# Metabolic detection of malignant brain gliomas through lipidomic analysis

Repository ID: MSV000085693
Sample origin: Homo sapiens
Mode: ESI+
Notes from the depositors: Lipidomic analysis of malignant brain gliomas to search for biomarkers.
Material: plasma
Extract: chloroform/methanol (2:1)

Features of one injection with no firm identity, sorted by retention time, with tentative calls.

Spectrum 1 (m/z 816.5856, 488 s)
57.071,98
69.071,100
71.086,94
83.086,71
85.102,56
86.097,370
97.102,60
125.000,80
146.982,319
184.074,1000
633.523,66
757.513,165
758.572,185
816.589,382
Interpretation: Tentative composition C46H84NNaO7P+. Likely class: Glycerophospholipids.
Peaks:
816.589 C46H84NNaO7P+ precursor
146.982 C2H5NaO4P+
97.102 C7H13+
86.097 C5H12N+
85.102 C6H13+
83.086 C6H11+
71.086 C5H11+
69.071 C5H9+
57.071 C4H9+

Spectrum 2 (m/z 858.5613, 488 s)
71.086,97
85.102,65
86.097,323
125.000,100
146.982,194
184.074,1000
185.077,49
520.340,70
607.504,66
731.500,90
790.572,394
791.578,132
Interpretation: Tentative composition C47H82NNaO9P+. This ion alone may not settle the call.
Peaks:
146.982 C2H5NaO4P+
86.097 C5H12N+
85.102 C6H13+
71.086 C5H11+

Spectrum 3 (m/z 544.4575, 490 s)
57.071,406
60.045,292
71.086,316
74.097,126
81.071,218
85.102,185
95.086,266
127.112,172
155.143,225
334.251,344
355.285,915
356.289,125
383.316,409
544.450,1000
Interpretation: Candidate ion formulas, none certain: C31H62NO6+ 0.77. If C31H62NO6+: fragments: 383.316 C23H43O4+, 355.285 C21H39O4+, 155.143 C10H19O+, 127.112 C8H15O+, 95.086 C7H11+, 85.102 C6H13+, 81.071 C6H9+, 71.086 C5H11+, 57.071 C4H9+.

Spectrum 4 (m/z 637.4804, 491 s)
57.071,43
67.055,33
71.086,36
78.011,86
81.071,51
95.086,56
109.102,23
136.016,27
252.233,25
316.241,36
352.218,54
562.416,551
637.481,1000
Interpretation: Composition C39H66NaO5+; not identified further. This ion alone may not settle the call.

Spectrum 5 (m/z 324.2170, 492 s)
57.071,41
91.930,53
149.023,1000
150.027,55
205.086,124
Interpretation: Tentatively 2-O-(3-methylbutyl) 1-O-pentyl benzene-1,2-dicarboxylate, CCCCCOC(=O)c1ccccc1C(=O)OCCC(C)C or a related isomer (C18H26O4, [M+NH4]+). Likely class: Benzene and substituted derivatives.
Peaks:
149.023 C8H5O3+
57.071 C4H9+

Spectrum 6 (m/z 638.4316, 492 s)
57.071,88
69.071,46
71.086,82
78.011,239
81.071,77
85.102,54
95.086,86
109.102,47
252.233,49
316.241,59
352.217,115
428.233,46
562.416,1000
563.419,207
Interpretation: Small ions: 95.086 C7H11+, 85.102 C6H13+, 81.071 C6H9+, 71.086 C5H11+, 57.071 C4H9+.

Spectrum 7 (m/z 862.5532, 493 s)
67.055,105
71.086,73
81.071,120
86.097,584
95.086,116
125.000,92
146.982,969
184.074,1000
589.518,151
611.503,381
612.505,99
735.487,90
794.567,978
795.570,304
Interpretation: Small ions: 95.086 C7H11+, 86.097 C5H12N+, 81.071 C6H9+, 71.086 C5H11+, 67.055 C5H7+.

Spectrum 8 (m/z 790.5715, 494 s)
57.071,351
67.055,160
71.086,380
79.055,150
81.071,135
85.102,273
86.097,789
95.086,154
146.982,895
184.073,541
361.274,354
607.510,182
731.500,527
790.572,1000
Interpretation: Likely the lipid PC O-36:4 (C44H82NO7P, [M+Na]+). This ion alone may not settle the call.
Peaks:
790.572 C44H82NNaO7P+ precursor
731.500 C41H73NaO7P+
146.982 C2H5NaO4P+
95.086 C7H11+
86.097 C5H12N+
85.102 C6H13+
81.071 C6H9+
79.055 C6H7+
71.086 C5H11+
67.055 C5H7+
57.071 C4H9+
